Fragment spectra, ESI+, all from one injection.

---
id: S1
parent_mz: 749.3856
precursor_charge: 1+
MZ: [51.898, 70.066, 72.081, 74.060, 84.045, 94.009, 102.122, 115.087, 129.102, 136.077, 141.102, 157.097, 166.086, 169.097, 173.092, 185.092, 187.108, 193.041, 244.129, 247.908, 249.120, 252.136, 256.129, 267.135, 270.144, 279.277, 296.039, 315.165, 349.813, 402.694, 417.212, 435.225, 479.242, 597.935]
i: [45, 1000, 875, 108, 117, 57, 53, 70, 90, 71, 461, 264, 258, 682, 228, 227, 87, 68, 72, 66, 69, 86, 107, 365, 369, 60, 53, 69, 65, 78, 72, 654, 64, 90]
Likely formula C34H52N8O11 ([M+H]+, ion C34H53N8O11+). Likely class: Polypeptides. RT = 2.9 min.
Peak assignments: 70.066 C4H8N+; 72.081 C4H10N+; 74.060 C3H8NO+; 84.045 C4H6NO+; 115.087 C5H11N2O+; 129.102 C6H13N2O+; 136.077 C8H10NO+; 141.102 C7H13N2O+; 157.097 C7H13N2O2+; 166.086 C9H12NO2+; 169.097 C8H13N2O2+; 173.092 C7H13N2O3+; 185.092 C8H13N2O3+; 187.108 C8H15N2O3+; 244.129 C10H18N3O4+; 256.129 C11H18N3O4+; 270.144 C12H20N3O4+; 296.039 C8H6N7O6+

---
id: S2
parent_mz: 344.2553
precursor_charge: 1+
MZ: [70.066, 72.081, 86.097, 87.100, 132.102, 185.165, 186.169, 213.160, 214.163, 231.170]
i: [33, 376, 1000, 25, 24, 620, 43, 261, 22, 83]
Tentatively Val-Leu-Ile, CCC(C)C(NC(=O)C(CC(C)C)NC(=O)C(N)C(C)C)C(=O)O or a related isomer (C17H33N3O4, [M+H]+). Likely class: Polypeptides. RT = 2.9 min.
Peak assignments: 72.081 C4H10N+; 86.097 C5H12N+; 185.165 C10H21N2O+ loss of C7H13NO3; 213.160 C11H21N2O2+ loss of C6H13NO2; 231.170 C11H23N2O3+ loss of C6H11NO
Structure candidates for C17H33N3O4 [M+H]+, most likely first: Val-Ile-Ile, CCC(C)C(NC(=O)C(NC(=O)C(N)C(C)C)C(C)CC)C(=O)O 6%; Val-Ile-Leu, CCC(C)C(NC(=O)C(N)C(C)C)C(=O)NC(CC(C)C)C(=O)O 4%; Val-Leu-Ile, CCC(C)C(NC(=O)C(CC(C)C)NC(=O)C(N)C(C)C)C(=O)O 3%; none of these 87%

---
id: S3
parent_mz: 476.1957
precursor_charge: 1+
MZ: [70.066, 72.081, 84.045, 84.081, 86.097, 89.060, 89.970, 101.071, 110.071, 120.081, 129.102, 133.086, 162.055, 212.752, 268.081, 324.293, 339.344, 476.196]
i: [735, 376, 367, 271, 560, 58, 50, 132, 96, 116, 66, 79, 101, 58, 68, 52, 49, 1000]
Ion formula probably C25H31KN3O4+. Another ion of the same compound would help confirm this. RT = 2.9 min.
Peak assignments: 70.066 C4H8N+; 72.081 C4H10N+; 84.045 C4H6NO+; 84.081 C5H10N+; 86.097 C5H12N+; 101.071 C4H9N2O+; 110.071 C5H8N3+; 120.081 C8H10N+; 129.102 C6H13N2O+; 162.055 C9H8NO2+; 476.196 C25H31KN3O4+ precursor

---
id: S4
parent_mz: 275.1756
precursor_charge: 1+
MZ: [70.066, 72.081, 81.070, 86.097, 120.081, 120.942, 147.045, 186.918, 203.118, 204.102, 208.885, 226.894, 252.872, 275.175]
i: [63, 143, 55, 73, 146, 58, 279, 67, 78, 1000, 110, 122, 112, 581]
[M+H]+ of C16H22N2O2; best candidate, uncertain: O=C(C=Cc1ccc(O)cc1)NCCCN1CCCC1. RT = 3.0 min.
Peak assignments: 70.066 C4H8N+; 72.081 C4H10N+; 81.070 C6H9+ loss of C10H14N2O2; 86.097 C5H12N+ loss of C11H11NO2; 120.081 C8H10N+ loss of C8H13NO2; 147.045 C9H7O2+ loss of C7H16N2; 203.118 C12H15N2O+ loss of C4H8O; 204.102 C12H14NO2+ loss of C4H9N; 275.175 C16H23N2O2+ precursor
Structure candidates for C16H22N2O2 [M+H]+, most likely first: O=C(C=Cc1ccc(O)cc1)NCCCN1CCCC1 70%; none of these 30%

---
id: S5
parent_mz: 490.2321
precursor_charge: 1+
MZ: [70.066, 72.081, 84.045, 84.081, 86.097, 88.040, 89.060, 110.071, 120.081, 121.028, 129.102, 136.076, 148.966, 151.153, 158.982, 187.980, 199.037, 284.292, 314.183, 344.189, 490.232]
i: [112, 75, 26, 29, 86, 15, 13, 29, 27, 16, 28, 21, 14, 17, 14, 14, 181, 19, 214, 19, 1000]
Tentatively COc1cc(C=CC(=O)N(CCCCN)CCCNC(=O)C=Cc2ccc(O)cc2)ccc1O or a related isomer (C26H33N3O5, [M+Na]+). Another ion of the same compound would help confirm this. RT = 3.0 min.
Peak assignments: 70.066 C4H8N+; 72.081 C4H10N+; 84.045 C4H6NO+; 84.081 C5H10N+; 86.097 C5H12N+; 88.040 C3H6NO2+; 110.071 C5H8N3+; 120.081 C8H10N+; 121.028 C7H5O2+; 129.102 C6H13N2O+; 136.076 C8H10NO+; 199.037 C10H8NaO3+; 314.183 C16H25N3NaO2+ loss of C10H8O3; 490.232 C26H33N3NaO5+ precursor

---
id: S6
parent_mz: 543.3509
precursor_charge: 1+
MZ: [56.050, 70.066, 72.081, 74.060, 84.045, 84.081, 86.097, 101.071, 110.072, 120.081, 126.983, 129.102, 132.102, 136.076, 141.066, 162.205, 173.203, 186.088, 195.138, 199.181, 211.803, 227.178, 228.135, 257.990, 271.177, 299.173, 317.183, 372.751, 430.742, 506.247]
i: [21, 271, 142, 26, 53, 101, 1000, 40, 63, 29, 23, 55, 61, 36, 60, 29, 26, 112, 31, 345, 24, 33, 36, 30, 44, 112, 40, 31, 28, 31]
Likely formula C25H46N6O7 ([M+H]+, ion C25H47N6O7+). This scan alone may not settle the call. RT = 3.0 min.
Peak assignments: 70.066 C4H8N+; 72.081 C4H10N+; 84.045 C4H6NO+; 84.081 C5H10N+; 86.097 C5H12N+; 110.072 C5H8N3+; 129.102 C6H13N2O+; 132.102 C6H14NO2+; 141.066 C6H9N2O2+; 186.088 C7H12N3O3+; 199.181 C11H23N2O+; 271.177 C12H23N4O3+; 299.173 C13H23N4O4+

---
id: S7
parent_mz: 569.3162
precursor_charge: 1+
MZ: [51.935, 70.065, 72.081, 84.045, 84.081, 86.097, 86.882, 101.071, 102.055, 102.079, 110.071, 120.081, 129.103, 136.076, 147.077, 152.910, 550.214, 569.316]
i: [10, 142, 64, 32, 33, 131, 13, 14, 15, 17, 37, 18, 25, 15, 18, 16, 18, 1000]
Low-mass fragments fit 120.081 C8H10N+, 102.055 C4H8NO2+, 101.071 C4H9N2O+, 86.097 C5H12N+, 84.081 C5H10N+, 84.045 C4H6NO+, 72.081 C4H10N+, 70.065 C4H8N+. Often a marker: 86.097 (leucine or isoleucine immonium), 84.081 (lysine or pipecolate immonium), 84.045 (glutamate or glutamine fragment); isomers are possible. No confident formula. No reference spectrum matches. RT = 3.0 min

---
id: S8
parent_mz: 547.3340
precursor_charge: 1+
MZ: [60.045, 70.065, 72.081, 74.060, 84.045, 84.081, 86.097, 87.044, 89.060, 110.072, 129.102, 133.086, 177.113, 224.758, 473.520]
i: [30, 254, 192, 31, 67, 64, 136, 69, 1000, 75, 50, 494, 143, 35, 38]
Low-mass fragments fit 89.060 C4H9O2+, 87.044 C4H7O2+, 86.097 C5H12N+, 84.081 C5H10N+, 84.045 C4H6NO+, 72.081 C4H10N+, 70.065 C4H8N+. Often a marker: 89.060 (polyethylene glycol unit), 70.065 (proline immonium); isomers are possible. No confident formula. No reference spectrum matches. RT = 3.0 min

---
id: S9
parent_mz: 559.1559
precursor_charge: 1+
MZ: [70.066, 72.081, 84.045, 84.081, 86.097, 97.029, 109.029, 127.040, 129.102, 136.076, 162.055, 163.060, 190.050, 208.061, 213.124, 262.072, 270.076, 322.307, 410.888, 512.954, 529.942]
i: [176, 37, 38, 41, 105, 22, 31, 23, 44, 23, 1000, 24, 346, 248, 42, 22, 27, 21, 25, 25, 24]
Low-mass fragments fit 86.097 C5H12N+, 70.066 C4H8N+. Often a marker: 70.066 (proline immonium); isomers are possible. Ranked ion formulas (unconfirmed): C26H27N2O12+ (score 0.14, explains 91%). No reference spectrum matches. RT = 3.1 min

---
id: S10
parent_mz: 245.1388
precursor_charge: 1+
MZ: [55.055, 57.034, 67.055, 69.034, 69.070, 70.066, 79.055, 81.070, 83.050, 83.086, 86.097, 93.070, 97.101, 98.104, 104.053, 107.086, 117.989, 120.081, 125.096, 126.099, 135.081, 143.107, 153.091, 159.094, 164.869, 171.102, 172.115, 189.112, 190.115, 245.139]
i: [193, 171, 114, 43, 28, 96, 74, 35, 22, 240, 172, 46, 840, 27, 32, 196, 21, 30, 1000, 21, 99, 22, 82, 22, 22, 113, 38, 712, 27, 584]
Neutral losses: C6H10O5 to 83.086. Low-mass fragments fit 107.086 C8H11+, 97.101 C7H13+, 86.097 C5H12N+, 83.086 C6H11+, 79.055 C6H7+, 70.066 C4H8N+, 67.055 C5H7+, 57.034 C3H5O+, 55.055 C4H7+. Often a marker: 86.097 (leucine or isoleucine immonium); isomers are possible. No confident formula. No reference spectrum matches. RT = 3.1 min

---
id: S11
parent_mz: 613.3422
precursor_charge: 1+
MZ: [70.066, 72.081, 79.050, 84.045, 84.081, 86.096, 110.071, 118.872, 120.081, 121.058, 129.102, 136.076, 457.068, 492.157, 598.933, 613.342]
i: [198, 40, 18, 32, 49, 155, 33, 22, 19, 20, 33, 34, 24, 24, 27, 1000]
Low-mass fragments fit 136.076 C8H10NO+, 120.081 C8H10N+, 86.096 C5H12N+, 84.081 C5H10N+, 84.045 C4H6NO+, 72.081 C4H10N+, 70.066 C4H8N+. Often a marker: 136.076 (tyrosine immonium), 86.096 (leucine or isoleucine immonium), 84.081 (lysine or pipecolate immonium); isomers are possible. No confident formula. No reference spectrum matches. RT = 3.1 min

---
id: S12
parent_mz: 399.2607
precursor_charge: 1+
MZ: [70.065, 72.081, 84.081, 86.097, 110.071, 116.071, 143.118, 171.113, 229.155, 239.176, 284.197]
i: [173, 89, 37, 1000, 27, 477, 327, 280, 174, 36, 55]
Tentatively Ile-Gly-Leu-Pro, CCC(C)C(N)C(=O)NCC(=O)NC(CC(C)C)C(=O)N1CCCC1C(=O)O or a related isomer (C19H34N4O5, [M+H]+). RT = 3.1 min.
Peak assignments: 70.065 C4H8N+; 72.081 C4H10N+; 86.097 C5H12N+; 116.071 C5H10NO2+; 143.118 C7H15N2O+; 171.113 C8H15N2O2+; 229.155 C11H21N2O3+ loss of C8H14N2O2; 284.197 C14H26N3O3+ loss of C5H9NO2

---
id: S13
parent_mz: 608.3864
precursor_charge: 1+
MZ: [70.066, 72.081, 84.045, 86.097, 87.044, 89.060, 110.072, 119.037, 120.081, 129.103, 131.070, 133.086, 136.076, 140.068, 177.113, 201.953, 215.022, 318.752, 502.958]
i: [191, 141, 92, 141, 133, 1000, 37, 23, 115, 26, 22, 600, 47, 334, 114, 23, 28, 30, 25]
[M+NH4]+ of C26H54O14, probably HO-PEG13-OH, OCCOCCOCCOCCOCCOCCOCCOCCOCCOCCOCCOCCOCCO. Likely class: Organooxygen compounds. RT = 3.1 min.
Peak assignments: 87.044 C4H7O2+; 89.060 C4H9O2+; 133.086 C6H13O3+; 177.113 C8H17O4+
Structure candidates for C26H54O14 [M+NH4]+, most likely first: HO-PEG13-OH, OCCOCCOCCOCCOCCOCCOCCOCCOCCOCCOCCOCCOCCO 83%; none of these 17%

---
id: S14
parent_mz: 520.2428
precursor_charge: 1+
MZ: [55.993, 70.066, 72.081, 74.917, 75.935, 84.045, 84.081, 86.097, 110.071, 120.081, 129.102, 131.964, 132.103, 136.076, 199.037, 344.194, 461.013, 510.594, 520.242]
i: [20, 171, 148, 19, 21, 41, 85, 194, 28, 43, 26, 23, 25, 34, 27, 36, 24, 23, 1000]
Likely formula C27H35N3O6 ([M+Na]+, ion C27H35N3NaO6+). RT = 3.1 min.
Peak assignments: 70.066 C4H8N+; 72.081 C4H10N+; 84.045 C4H6NO+; 84.081 C5H10N+; 86.097 C5H12N+; 110.071 C5H8N3+; 120.081 C8H10N+; 129.102 C6H13N2O+; 132.103 C6H14NO2+; 136.076 C8H10NO+; 199.037 C10H8NaO3+; 344.194 C17H27N3NaO3+ loss of C10H8O3; 520.242 C27H35N3NaO6+ precursor
Structure candidates for C27H35N3O6 [M+Na]+, most likely first: COc1cc(C=CC(=O)NCCCN(CCCCN)C(=O)C=Cc2ccc(O)c(OC)c2)ccc1O 7%; COc1cc(C=CC(=O)NCCCCN(CCCN)C(=O)C=Cc2ccc(O)c(OC)c2)ccc1O 4%; Di-feruloyl-spermidine, COc1cc(C=CC(=O)NCCCCNCCCNC(=O)C=Cc2ccc(O)c(OC)c2)ccc1O 4%; none of these 85%

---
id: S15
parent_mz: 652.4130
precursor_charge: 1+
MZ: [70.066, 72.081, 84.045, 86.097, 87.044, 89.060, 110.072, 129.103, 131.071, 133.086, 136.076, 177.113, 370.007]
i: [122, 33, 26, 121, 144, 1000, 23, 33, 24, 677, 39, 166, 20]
[M+NH4]+ of C28H58O15, probably HO-PEG14-OH, OCCOCCOCCOCCOCCOCCOCCOCCOCCOCCOCCOCCOCCOCCO. Likely class: Organooxygen compounds. RT = 3.2 min.
Peak assignments: 87.044 C4H7O2+; 89.060 C4H9O2+; 133.086 C6H13O3+; 177.113 C8H17O4+
Structure candidates for C28H58O15 [M+NH4]+, most likely first: HO-PEG14-OH, OCCOCCOCCOCCOCCOCCOCCOCCOCCOCCOCCOCCOCCOCCO 84%; none of these 16%

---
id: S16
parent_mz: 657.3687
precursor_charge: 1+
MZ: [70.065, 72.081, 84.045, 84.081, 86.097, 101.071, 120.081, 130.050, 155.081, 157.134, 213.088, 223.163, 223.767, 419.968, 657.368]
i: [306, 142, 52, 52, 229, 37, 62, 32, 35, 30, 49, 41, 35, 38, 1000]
Low-mass fragments fit 130.050 C5H8NO3+, 120.081 C8H10N+, 101.071 C4H9N2O+, 86.097 C5H12N+, 84.081 C5H10N+, 84.045 C4H6NO+, 72.081 C4H10N+, 70.065 C4H8N+. Often a marker: 120.081 (phenylalanine immonium), 86.097 (leucine or isoleucine immonium), 84.081 (lysine or pipecolate immonium); isomers are possible. No confident formula. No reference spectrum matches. RT = 3.2 min

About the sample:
Organism or sample type: Mus musculus
Mass spectrometer: Q Exactive
Method: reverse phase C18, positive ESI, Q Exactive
Extract: methanol-water (1:1)
Material: stomach
Project: ABX 3D Mouse Plates 1-16
